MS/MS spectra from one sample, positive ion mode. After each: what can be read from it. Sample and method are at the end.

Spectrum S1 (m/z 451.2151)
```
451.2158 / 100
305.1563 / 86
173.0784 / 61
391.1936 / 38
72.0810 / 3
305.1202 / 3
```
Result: Mass differences fit C2H4O2 to 391.1936, C6H10O4 to 305.1563. C18H36NaO11+; most likely C18H36O11 as [M+Na]+. No structure assigned. (p = 0.80). It comes off at 2.2 min.

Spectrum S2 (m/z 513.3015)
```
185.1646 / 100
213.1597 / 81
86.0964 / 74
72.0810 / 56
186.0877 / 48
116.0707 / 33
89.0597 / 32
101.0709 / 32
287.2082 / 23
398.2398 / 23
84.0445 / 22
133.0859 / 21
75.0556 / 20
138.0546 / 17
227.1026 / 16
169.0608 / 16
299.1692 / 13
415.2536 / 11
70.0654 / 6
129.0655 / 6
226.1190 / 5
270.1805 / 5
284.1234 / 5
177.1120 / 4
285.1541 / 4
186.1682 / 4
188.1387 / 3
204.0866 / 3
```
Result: C23H41N6O7+; most likely C23H40N6O7 as [M+H]+. No structure assigned. (p = 0.83). It comes off at 2.2 min.

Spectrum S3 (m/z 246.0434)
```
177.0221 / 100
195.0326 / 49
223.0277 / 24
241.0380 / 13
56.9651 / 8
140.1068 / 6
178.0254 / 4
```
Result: Reads as calcium adduct ion (CaC11H12NO3+). (p = 0.63). It comes off at 2.2 min.

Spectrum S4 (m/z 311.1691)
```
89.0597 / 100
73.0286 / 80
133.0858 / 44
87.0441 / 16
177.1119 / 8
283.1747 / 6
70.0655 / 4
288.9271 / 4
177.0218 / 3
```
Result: Likely O=COCCOCCOCCOCCOCCOCCO (C13H26O8, [M+H]+). Class: Carboxylic acids and derivatives. (p = 0.70). It comes off at 2.3 min.
Chance of each structure for C13H26O8 [M+H]+: 70% O=COCCOCCOCCOCCOCCOCCO; 3% O=C(O)CCOCCOCCOCCOCCOCCO; 27% none of these

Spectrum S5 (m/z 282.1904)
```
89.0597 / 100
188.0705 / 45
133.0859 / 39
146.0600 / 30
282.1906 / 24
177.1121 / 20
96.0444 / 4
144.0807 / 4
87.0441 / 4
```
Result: Likely 18-Crown-6, C1COCCOCCOCCOCCOCCO1 (C12H24O6, [M+NH4]+). Class: Organooxygen compounds. (p = 0.75). It comes off at 2.1 min.
Chance of each structure for C12H24O6 [M+NH4]+: 75% 18-Crown-6, C1COCCOCCOCCOCCOCCO1; 25% none of these

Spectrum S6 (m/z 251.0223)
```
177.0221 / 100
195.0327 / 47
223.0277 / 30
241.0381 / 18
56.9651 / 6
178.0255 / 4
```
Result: Reads as calcium adduct ion (CaC10H11O5+). (p = 0.95). It comes off at 2.2 min.

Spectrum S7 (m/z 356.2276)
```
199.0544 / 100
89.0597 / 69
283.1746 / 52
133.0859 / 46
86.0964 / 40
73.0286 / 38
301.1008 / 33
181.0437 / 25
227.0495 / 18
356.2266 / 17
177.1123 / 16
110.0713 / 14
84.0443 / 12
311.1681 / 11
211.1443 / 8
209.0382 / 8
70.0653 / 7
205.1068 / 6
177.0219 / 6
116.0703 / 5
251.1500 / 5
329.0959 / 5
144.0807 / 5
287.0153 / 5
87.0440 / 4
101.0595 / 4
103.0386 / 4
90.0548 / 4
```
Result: Tentative composition C15H34NO8+. This ion alone may not settle the call. (p = 0.86). It comes off at 2.3 min.

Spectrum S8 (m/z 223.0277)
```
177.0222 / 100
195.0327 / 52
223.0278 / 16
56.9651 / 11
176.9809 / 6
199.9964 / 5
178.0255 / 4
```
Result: Reads as calcium adduct ion (CaC9H11O4+). (p = 0.56). It comes off at 2.2 min.

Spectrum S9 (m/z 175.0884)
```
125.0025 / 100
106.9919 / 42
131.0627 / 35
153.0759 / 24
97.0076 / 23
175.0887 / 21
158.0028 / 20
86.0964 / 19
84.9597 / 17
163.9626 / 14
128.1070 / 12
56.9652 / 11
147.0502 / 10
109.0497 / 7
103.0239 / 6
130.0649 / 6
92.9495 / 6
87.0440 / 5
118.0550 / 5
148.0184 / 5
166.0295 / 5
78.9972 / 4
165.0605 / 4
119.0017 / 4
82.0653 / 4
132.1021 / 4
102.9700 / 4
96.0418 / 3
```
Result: Fragments with one fitting formula: 128.1070 C7H14NO+, 86.0964 C5H12N+. Commonly read as 86.0964 (leucine or isoleucine immonium), though other structures fit. It comes off at 2.1 min.

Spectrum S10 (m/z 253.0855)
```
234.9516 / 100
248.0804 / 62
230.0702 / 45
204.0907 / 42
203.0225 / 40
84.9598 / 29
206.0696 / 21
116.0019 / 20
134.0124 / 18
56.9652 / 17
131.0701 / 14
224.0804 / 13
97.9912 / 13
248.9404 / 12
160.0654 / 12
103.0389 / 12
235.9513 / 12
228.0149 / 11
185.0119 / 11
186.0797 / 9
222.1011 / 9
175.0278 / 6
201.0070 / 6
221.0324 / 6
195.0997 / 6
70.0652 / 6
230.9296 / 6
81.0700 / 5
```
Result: Reads as calcium adduct ion (CaC10H17N2O3+). (p = 0.60). It comes off at 2.2 min.

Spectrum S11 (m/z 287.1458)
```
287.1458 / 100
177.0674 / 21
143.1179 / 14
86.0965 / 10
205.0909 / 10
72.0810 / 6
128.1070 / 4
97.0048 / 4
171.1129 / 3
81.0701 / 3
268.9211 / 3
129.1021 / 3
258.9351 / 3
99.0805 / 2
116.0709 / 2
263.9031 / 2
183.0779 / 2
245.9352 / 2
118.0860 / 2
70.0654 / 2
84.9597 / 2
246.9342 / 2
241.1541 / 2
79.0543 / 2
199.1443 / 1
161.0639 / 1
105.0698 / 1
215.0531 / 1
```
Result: Fragments with one fitting formula: 129.1021 C6H13N2O+, 118.0860 C5H12NO2+, 99.0805 C6H11O+, 86.0965 C5H12N+, 81.0701 C6H9+, 79.0543 C6H7+, 72.0810 C4H10N+, 70.0654 C4H8N+. Commonly read as 86.0965 (leucine or isoleucine immonium), though other structures fit. It comes off at 2.2 min.

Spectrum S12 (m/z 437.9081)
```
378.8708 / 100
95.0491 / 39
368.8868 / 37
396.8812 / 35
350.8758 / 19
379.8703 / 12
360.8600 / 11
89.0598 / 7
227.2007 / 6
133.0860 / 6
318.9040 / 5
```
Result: Likely inorganic or metal-containing ion. (p = 0.80). It comes off at 2.1 min.

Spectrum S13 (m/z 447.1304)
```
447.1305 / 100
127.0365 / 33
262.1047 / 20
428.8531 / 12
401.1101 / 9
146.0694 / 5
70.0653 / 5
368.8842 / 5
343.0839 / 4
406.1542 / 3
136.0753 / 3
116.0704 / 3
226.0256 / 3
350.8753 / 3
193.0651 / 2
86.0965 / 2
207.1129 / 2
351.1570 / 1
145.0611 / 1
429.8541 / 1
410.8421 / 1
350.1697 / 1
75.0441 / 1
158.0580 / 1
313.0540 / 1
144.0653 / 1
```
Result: C18H24N4NaO6S+; most likely C18H24N4O6S as [M+Na]+. No structure assigned. This ion alone may not settle the call. (p = 0.72). It comes off at 2.1 min.

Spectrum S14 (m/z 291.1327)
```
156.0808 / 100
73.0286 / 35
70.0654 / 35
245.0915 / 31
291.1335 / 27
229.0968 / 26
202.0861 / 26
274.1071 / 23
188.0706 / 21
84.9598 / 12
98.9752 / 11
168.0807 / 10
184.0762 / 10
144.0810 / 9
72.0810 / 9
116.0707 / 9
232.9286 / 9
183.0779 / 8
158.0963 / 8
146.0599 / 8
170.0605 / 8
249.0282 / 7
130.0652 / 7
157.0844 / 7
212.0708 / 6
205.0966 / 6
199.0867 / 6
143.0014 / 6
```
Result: Reads as calcium adduct ion (CaC9H23N4O4+). (p = 0.52). It comes off at 2.1 min.

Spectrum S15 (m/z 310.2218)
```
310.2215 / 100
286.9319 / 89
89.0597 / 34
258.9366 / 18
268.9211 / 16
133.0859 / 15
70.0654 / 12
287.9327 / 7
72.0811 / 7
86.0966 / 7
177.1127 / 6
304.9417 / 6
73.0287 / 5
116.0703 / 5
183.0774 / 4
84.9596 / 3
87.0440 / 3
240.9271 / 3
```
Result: Tentative composition C14H32NO6+. A better scan would help confirm this. It comes off at 2.1 min.

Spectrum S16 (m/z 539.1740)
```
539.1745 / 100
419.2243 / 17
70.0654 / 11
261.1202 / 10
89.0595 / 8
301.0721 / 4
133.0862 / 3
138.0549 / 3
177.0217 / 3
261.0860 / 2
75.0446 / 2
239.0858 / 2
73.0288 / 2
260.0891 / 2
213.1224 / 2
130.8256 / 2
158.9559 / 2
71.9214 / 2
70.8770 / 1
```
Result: Fragments with one fitting formula: 138.0549 C7H8NO2+, 89.0595 C4H9O2+, 75.0446 C3H7O2+, 73.0288 C3H5O2+, 70.0654 C4H8N+. Commonly read as 89.0595 (polyethylene glycol unit), 70.0654 (proline immonium), though other structures fit. It comes off at 2.2 min.

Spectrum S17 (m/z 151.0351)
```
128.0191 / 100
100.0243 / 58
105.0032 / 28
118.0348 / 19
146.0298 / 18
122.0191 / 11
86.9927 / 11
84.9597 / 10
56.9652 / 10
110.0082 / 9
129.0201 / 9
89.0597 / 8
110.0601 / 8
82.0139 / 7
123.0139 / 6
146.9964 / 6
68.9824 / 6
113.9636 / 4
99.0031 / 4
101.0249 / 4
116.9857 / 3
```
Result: Reads as magnesium adduct ion (MgC5H7N2O2+). (p = 0.79). It comes off at 2.2 min.

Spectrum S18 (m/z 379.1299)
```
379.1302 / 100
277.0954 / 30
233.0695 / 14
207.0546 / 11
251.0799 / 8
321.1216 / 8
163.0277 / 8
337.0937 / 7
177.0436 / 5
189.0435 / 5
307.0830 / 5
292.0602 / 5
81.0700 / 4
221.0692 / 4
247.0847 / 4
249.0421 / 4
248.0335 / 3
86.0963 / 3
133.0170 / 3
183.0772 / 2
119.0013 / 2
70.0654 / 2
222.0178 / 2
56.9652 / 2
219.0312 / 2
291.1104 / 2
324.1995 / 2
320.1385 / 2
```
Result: Likely metal adduct ion. (p = 0.52). It comes off at 2.1 min.

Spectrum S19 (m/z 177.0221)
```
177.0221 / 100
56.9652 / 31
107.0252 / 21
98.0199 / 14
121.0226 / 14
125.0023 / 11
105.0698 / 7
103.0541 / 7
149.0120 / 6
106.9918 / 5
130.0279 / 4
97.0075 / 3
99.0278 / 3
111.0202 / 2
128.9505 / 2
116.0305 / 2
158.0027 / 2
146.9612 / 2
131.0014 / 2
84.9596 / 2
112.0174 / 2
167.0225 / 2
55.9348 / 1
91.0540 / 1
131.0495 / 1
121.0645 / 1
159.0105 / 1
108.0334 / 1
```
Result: Unknown. It comes off at 2.3 min.

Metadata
Organism: Homo sapiens
MS platform: Q Exactive
Study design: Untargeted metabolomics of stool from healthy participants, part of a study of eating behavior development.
Sample: clinical group: healthy; extract: ethanol-water (9:1); method: C18 RP-UHPLC, Q Exactive, positive mode; material: stool
Project: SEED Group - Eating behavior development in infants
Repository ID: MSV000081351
